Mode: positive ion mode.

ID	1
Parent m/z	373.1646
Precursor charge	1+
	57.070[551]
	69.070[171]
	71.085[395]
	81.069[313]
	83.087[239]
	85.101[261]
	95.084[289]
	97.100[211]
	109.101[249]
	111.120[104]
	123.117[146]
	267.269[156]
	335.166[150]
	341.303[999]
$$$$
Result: Fragments with one fitting formula: 123.117 C9H15+, 109.101 C8H13+, 97.100 C7H13+, 85.101 C6H13+, 81.069 C6H9+, 71.085 C5H11+, 69.070 C5H9+, 57.070 C4H9+. No formula scored well. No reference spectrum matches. Retention time: 1782 s.

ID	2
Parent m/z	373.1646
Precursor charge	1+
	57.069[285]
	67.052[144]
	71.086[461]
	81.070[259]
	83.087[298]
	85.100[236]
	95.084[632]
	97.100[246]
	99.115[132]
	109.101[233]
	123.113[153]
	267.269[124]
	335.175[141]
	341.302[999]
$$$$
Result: Fragments with one fitting formula: 109.101 C8H13+, 97.100 C7H13+, 85.100 C6H13+, 81.070 C6H9+, 71.086 C5H11+, 57.069 C4H9+. No formula scored well. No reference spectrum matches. Retention time: 1760 s.

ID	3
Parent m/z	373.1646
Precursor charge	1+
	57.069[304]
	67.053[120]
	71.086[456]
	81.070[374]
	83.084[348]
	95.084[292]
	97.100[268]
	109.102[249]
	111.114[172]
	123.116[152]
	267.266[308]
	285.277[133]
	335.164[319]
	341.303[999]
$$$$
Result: Fragments with one fitting formula: 123.116 C9H15+, 97.100 C7H13+, 95.084 C7H11+, 83.084 C6H11+, 81.070 C6H9+, 71.086 C5H11+, 67.053 C5H7+, 57.069 C4H9+. No formula scored well. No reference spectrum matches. Retention time: 1799 s.

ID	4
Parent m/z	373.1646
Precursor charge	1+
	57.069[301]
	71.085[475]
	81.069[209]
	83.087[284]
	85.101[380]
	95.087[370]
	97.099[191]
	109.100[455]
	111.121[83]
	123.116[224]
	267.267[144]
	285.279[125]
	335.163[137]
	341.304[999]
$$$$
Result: Fragments with one fitting formula: 123.116 C9H15+, 85.101 C6H13+, 81.069 C6H9+, 71.085 C5H11+, 57.069 C4H9+. No formula scored well. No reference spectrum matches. Retention time: 1789 s.

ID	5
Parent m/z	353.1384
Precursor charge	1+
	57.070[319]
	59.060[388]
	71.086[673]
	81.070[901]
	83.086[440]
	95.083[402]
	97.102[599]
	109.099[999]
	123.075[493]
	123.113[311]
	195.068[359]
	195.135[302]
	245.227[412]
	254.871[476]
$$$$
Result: Fragments with one fitting formula: 97.102 C7H13+, 83.086 C6H11+, 81.070 C6H9+, 71.086 C5H11+, 59.060 C2H7N2+, 57.070 C4H9+. No formula scored well. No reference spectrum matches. Retention time: 1776 s.

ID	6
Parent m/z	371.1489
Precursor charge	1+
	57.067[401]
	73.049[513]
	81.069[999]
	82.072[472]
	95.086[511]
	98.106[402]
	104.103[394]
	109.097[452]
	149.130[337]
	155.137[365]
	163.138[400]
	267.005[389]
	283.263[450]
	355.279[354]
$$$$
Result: Fragments with one fitting formula: 95.086 C7H11+, 81.069 C6H9+. No formula scored well. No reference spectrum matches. Retention time: 1763 s.

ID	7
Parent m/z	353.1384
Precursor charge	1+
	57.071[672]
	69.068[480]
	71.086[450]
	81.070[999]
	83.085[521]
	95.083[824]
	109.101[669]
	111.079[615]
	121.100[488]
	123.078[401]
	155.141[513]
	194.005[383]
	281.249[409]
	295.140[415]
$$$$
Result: Fragments with one fitting formula: 121.100 C9H13+, 109.101 C8H13+, 83.085 C6H11+, 81.070 C6H9+, 71.086 C5H11+, 57.071 C4H9+. No formula scored well. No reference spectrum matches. Retention time: 1783 s.

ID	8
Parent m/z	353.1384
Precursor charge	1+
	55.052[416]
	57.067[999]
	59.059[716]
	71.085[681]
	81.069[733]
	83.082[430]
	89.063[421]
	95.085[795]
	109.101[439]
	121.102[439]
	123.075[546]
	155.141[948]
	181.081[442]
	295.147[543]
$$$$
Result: Fragments with one fitting formula: 121.102 C9H13+, 109.101 C8H13+, 95.085 C7H11+, 81.069 C6H9+, 71.085 C5H11+, 59.059 C2H7N2+. No formula scored well. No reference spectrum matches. Retention time: 1779 s.

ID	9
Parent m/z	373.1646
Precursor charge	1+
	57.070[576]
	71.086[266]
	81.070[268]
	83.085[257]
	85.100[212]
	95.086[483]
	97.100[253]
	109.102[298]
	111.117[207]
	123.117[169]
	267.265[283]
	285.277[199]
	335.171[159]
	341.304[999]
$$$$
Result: Fragments with one fitting formula: 123.117 C9H15+, 111.117 C8H15+, 97.100 C7H13+, 95.086 C7H11+, 83.085 C6H11+, 81.070 C6H9+, 71.086 C5H11+, 57.070 C4H9+. No formula scored well. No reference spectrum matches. Retention time: 1778 s.

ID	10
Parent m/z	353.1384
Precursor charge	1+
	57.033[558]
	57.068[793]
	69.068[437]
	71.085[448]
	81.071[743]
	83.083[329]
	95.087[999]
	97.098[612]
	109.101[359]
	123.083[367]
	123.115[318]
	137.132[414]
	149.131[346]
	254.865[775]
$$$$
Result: Fragments with one fitting formula: 137.132 C10H17+, 109.101 C8H13+, 71.085 C5H11+, 57.033 C3H5O+. No formula scored well. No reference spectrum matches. Retention time: 1769 s.

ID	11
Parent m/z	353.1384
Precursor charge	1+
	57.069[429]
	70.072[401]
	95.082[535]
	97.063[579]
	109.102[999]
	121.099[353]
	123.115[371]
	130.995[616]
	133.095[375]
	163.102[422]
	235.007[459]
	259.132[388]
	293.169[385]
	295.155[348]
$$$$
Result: Fragments with one fitting formula: 109.102 C8H13+, 57.069 C4H9+. No formula scored well. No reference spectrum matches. Retention time: 1797 s.

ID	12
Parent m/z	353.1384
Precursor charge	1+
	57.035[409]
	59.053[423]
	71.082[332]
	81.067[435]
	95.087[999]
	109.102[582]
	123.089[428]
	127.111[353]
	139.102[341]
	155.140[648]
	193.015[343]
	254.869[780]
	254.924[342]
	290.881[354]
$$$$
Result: Fragments with one fitting formula: 109.102 C8H13+. No formula scored well. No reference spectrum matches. Retention time: 1772 s.

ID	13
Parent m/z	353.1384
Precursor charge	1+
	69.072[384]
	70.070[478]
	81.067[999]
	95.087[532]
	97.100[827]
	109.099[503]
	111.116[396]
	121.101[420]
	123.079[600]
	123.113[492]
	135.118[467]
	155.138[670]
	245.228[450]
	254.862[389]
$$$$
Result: Fragments with one fitting formula: 121.101 C9H13+, 111.116 C8H15+, 97.100 C7H13+. No formula scored well. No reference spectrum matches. Retention time: 1761 s.

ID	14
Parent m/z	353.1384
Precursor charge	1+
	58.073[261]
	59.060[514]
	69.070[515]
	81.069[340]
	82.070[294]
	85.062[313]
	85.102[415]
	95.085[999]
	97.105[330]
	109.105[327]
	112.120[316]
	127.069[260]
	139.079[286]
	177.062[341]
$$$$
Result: Ion formula probably C21H21O5+. Much of the strong signal is not assigned to this ion. Retention time: 1790 s.

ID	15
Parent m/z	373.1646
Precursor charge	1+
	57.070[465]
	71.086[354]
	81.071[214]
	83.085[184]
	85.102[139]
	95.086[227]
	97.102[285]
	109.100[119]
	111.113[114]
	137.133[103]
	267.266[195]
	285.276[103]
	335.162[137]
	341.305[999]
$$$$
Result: Fragments with one fitting formula: 137.133 C10H17+, 97.102 C7H13+, 95.086 C7H11+, 83.085 C6H11+, 81.071 C6H9+, 71.086 C5H11+, 57.070 C4H9+. No formula scored well. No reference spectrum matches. Retention time: 1757 s.

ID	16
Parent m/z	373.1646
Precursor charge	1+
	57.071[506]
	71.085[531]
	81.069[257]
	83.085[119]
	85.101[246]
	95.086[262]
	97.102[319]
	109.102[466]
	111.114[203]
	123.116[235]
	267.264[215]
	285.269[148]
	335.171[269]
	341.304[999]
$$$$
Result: Fragments with one fitting formula: 123.116 C9H15+, 109.102 C8H13+, 95.086 C7H11+, 85.101 C6H13+, 83.085 C6H11+, 81.069 C6H9+, 71.085 C5H11+, 57.071 C4H9+. No formula scored well. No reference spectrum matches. Retention time: 1796 s.

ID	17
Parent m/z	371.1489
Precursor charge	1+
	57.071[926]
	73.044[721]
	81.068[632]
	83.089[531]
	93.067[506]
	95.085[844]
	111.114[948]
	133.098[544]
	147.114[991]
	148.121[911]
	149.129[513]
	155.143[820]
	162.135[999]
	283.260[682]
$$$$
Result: Fragments with one fitting formula: 155.143 C10H19O+, 95.085 C7H11+. No formula scored well. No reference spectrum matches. Retention time: 1774 s.

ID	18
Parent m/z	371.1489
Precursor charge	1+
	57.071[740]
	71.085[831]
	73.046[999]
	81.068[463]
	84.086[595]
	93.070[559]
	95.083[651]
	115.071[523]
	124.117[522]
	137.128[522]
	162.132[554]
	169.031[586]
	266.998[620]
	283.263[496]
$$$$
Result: Fragments with one fitting formula: 93.070 C7H9+, 71.085 C5H11+. No formula scored well. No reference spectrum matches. Retention time: 1767 s.

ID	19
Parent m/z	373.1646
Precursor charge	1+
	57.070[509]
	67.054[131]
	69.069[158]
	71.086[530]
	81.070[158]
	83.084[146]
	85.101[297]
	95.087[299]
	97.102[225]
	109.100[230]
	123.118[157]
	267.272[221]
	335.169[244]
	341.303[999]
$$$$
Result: Fragments with one fitting formula: 109.100 C8H13+, 97.102 C7H13+, 85.101 C6H13+, 81.070 C6H9+, 71.086 C5H11+, 69.069 C5H9+, 67.054 C5H7+, 57.070 C4H9+. No formula scored well. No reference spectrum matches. Retention time: 1768 s.

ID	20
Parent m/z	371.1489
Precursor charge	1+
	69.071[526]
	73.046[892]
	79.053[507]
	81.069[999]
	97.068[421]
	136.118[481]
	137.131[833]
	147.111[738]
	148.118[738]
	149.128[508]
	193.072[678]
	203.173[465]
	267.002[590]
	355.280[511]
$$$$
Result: Ion formula probably C21H23O6+. Much of the strong signal is not assigned to this ion. Retention time: 1781 s.

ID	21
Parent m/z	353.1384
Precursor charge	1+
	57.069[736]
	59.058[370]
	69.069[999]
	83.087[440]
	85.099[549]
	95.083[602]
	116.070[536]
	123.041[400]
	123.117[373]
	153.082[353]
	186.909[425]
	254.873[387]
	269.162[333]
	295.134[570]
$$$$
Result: Ion formula probably C21H21O5+. Much of the strong signal is not assigned to this ion. Retention time: 1765 s.

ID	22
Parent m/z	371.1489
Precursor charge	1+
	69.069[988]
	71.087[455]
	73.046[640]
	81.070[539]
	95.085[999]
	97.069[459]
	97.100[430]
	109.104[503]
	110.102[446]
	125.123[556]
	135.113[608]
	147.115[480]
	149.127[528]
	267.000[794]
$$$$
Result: Ion formula probably C21H23O6+. Much of the strong signal is not assigned to this ion. Retention time: 1770 s.

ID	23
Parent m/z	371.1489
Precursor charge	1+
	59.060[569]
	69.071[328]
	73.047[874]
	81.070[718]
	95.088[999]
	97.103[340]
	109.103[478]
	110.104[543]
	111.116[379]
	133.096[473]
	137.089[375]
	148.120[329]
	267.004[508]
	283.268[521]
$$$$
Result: Fragments with one fitting formula: 111.116 C8H15+, 81.070 C6H9+, 59.060 C2H7N2+. No formula scored well. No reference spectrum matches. Retention time: 1777 s.

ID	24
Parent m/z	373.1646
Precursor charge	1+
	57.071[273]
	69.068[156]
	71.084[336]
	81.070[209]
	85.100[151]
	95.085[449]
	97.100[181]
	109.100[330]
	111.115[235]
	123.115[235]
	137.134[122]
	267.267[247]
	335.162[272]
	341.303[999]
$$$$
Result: Fragments with one fitting formula: 97.100 C7H13+, 95.085 C7H11+, 85.100 C6H13+, 81.070 C6H9+, 57.071 C4H9+. No formula scored well. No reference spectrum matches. Retention time: 1785 s.

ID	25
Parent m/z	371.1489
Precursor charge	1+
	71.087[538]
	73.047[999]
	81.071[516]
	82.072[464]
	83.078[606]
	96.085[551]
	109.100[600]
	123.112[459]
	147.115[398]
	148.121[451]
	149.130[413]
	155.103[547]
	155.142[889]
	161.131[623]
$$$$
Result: No formula scored well. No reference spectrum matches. Retention time: 1756 s.

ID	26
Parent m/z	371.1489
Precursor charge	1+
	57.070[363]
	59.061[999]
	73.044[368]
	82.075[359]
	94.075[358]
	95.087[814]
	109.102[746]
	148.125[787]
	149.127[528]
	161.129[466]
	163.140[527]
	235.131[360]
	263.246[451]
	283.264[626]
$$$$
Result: Fragments with one fitting formula: 149.127 C6H17N2O2+, 57.070 C4H9+. No formula scored well. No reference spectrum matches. Retention time: 1791 s.

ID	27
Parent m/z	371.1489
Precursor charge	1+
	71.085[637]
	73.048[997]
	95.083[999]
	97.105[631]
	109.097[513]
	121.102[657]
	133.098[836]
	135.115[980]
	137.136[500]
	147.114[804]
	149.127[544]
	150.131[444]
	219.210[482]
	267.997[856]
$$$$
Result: Fragments with one fitting formula: 121.102 C9H13+, 71.085 C5H11+. No formula scored well. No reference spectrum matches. Retention time: 1798 s.

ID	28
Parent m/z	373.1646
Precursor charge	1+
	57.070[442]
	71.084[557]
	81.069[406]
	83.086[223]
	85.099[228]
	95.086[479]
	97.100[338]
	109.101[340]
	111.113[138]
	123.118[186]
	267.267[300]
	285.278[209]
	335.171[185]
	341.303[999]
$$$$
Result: Fragments with one fitting formula: 109.101 C8H13+, 97.100 C7H13+, 95.086 C7H11+, 83.086 C6H11+, 81.069 C6H9+, 57.070 C4H9+. No formula scored well. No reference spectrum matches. Retention time: 1775 s.

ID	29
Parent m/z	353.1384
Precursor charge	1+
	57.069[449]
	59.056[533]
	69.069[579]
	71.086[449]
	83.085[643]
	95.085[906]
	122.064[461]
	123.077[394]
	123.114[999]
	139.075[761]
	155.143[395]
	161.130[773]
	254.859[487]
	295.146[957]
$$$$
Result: Fragments with one fitting formula: 95.085 C7H11+, 83.085 C6H11+, 71.086 C5H11+, 69.069 C5H9+, 57.069 C4H9+. No formula scored well. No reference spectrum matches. Retention time: 1793 s.

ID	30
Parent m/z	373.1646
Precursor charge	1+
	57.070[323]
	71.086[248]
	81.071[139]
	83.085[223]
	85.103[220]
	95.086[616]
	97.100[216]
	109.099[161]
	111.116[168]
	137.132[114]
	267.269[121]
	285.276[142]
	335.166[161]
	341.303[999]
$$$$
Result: Fragments with one fitting formula: 137.132 C10H17+, 111.116 C8H15+, 95.086 C7H11+, 83.085 C6H11+, 71.086 C5H11+, 57.070 C4H9+. No formula scored well. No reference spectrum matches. Retention time: 1764 s.

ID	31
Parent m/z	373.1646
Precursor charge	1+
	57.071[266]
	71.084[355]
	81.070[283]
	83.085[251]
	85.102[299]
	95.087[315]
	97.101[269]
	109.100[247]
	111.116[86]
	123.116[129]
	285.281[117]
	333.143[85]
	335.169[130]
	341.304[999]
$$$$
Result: Fragments with one fitting formula: 123.116 C9H15+, 111.116 C8H15+, 109.100 C8H13+, 97.101 C7H13+, 85.102 C6H13+, 83.085 C6H11+, 81.070 C6H9+, 57.071 C4H9+. No formula scored well. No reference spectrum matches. Retention time: 1792 s.

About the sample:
Organism or sample type: Homo sapiens
Mass spectrometer: 6520 Quadrupole Time-of-Flight LC/MS
Study design: In vitro metabolism of curcumin by human liver microsomes, analysed by LC-MS to detect curcumin metabolites.
Preparation in this study: Curcumin incubated with human liver microsomes in vitro; analysed by LC-QTOF MS on an Agilent 6520.
Run details: setting: in vitro incubation; treatment: curcumin; material: human liver microsomes
Study: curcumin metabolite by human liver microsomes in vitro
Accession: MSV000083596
